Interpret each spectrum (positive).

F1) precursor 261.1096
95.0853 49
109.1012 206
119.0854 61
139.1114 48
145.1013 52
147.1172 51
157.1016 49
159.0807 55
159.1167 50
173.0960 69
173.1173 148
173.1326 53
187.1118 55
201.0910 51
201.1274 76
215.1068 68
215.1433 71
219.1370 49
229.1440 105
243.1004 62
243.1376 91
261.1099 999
By mass alone: 173.1173 C9H17O3+, 159.1167 C12H15+, 147.1172 C11H15+, 145.1013 C11H13+, 139.1114 C9H15O+, 119.0854 C9H11+, 109.1012 C8H13+, 95.0853 C7H11+. It comes off at 450 s.

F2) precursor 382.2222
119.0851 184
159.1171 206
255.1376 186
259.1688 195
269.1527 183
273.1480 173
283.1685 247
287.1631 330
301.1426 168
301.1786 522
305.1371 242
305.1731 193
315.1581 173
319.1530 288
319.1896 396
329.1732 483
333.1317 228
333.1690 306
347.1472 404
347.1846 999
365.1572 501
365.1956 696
By mass alone: 159.1171 C12H15+, 119.0851 C9H11+. It comes off at 450 s.

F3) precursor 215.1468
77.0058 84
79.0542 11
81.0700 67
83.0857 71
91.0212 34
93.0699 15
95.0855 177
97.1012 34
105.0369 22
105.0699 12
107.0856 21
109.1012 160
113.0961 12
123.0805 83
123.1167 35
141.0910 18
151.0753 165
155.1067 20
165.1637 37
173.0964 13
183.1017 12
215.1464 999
By mass alone: 165.1637 C12H21+, 123.1167 C9H15+, 113.0961 C7H13O+, 109.1012 C8H13+, 97.1012 C7H13+, 95.0855 C7H11+, 83.0857 C6H11+, 81.0700 C6H9+. It comes off at 501 s.

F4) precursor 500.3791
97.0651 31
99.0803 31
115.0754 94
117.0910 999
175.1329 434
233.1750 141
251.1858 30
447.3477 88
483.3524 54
By mass alone: 117.0910 C6H13O2+, 115.0754 C6H11O2+. It comes off at 463 s.

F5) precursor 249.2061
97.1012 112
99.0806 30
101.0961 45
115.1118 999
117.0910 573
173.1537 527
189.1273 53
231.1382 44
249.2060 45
By mass alone: 173.1537 C10H21O2+, 117.0910 C6H13O2+, 115.1118 C7H15O+. It comes off at 485 s.

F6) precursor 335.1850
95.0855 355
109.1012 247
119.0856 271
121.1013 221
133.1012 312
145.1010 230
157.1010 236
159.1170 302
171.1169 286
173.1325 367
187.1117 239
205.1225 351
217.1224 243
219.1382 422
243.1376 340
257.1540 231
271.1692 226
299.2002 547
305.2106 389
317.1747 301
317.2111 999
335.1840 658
By mass alone: 173.1325 C13H17+, 171.1169 C13H15+, 159.1170 C12H15+, 157.1010 C12H13+, 145.1010 C11H13+, 133.1012 C10H13+, 121.1013 C9H13+, 119.0856 C9H11+, 109.1012 C8H13+, 95.0855 C7H11+. It comes off at 479 s.

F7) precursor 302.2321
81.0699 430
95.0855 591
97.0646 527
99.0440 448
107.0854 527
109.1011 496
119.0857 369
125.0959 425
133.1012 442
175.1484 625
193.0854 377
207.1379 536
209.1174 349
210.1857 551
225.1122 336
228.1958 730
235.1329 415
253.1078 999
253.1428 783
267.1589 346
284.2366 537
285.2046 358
By mass alone: 125.0959 C8H13O+, 109.1011 C8H13+, 99.0440 C5H7O2+, 97.0646 C6H9O+, 95.0855 C7H11+, 81.0699 C6H9+. It comes off at 463 s.

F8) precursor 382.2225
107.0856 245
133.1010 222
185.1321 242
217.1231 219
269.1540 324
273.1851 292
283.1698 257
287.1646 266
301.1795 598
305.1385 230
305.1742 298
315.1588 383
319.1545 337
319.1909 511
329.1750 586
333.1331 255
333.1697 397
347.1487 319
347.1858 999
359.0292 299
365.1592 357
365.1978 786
By mass alone: 133.1010 C10H13+, 107.0856 C8H11+. It comes off at 475 s.

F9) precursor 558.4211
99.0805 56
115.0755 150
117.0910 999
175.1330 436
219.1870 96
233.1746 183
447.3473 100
By mass alone: 117.0910 C6H13O2+, 115.0755 C6H11O2+, 99.0805 C6H11O+. It comes off at 511 s.

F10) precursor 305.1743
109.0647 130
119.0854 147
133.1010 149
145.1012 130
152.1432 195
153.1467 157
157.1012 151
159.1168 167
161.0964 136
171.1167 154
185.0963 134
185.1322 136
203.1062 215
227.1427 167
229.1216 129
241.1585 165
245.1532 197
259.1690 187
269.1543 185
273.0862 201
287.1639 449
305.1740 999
By mass alone: 171.1167 C13H15+, 159.1168 C12H15+, 157.1012 C12H13+, 152.1432 C10H18N+, 145.1012 C11H13+, 133.1010 C10H13+, 119.0854 C9H11+, 109.0647 C7H9O+. It comes off at 448 s.

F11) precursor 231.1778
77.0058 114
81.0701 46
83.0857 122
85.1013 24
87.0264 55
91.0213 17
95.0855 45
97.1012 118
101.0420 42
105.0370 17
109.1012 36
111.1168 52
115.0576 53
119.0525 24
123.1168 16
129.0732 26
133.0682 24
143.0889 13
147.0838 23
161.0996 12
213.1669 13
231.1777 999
By mass alone: 111.1168 C8H15+, 97.1012 C7H13+, 85.1013 C6H13+, 83.0857 C6H11+. It comes off at 595 s.

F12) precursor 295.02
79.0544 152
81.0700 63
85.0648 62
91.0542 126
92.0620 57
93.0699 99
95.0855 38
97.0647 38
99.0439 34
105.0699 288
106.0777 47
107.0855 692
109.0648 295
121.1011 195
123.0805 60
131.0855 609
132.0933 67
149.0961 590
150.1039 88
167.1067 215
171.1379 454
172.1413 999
By mass alone: 109.0648 C7H9O+, 93.0699 C7H9+, 91.0542 C7H7+, 85.0648 C5H9O+, 81.0700 C6H9+, 79.0544 C6H7+. It comes off at 543 s.

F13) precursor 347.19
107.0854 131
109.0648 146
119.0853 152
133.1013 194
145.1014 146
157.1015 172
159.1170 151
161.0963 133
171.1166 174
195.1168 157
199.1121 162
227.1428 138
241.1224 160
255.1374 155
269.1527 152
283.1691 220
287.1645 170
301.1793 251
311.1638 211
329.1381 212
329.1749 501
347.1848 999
By mass alone: 171.1166 C13H15+, 159.1170 C12H15+, 157.1015 C12H13+, 145.1014 C11H13+, 133.1013 C10H13+, 119.0853 C9H11+, 109.0648 C7H9O+, 107.0854 C8H11+. It comes off at 437 s.

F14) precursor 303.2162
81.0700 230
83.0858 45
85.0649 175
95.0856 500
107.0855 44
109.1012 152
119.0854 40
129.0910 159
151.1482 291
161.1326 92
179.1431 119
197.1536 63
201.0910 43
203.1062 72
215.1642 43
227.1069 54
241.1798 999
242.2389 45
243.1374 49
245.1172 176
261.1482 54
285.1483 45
By mass alone: 161.1326 C12H17+, 151.1482 C11H19+, 129.0910 C7H13O2+, 109.1012 C8H13+, 95.0856 C7H11+, 85.0649 C5H9O+, 81.0700 C6H9+. It comes off at 527 s.

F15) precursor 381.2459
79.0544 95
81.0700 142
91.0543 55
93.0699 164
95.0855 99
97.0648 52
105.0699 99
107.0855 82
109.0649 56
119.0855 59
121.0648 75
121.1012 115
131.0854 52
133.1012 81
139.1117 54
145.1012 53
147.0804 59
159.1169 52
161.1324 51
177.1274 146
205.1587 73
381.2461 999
By mass alone: 161.1324 C12H17+, 159.1169 C12H15+, 145.1012 C11H13+, 139.1117 C9H15O+, 133.1012 C10H13+, 131.0854 C10H11+, 121.1012 C9H13+, 121.0648 C8H9O+, 119.0855 C9H11+, 109.0649 C7H9O+, 107.0855 C8H11+, 105.0699 C8H9+, 97.0648 C6H9O+, 95.0855 C7H11+, 93.0699 C7H9+, 91.0543 C7H7+, 81.0700 C6H9+, 79.0544 C6H7+. It comes off at 492 s.

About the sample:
Source given for the study: environmental samples
Acquired on: Q Exactive
Study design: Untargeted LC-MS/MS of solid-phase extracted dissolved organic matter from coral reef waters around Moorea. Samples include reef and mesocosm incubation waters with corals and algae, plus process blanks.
Setting: coral reef, Moorea
Extract: solid-phase extraction (PPL)
Material: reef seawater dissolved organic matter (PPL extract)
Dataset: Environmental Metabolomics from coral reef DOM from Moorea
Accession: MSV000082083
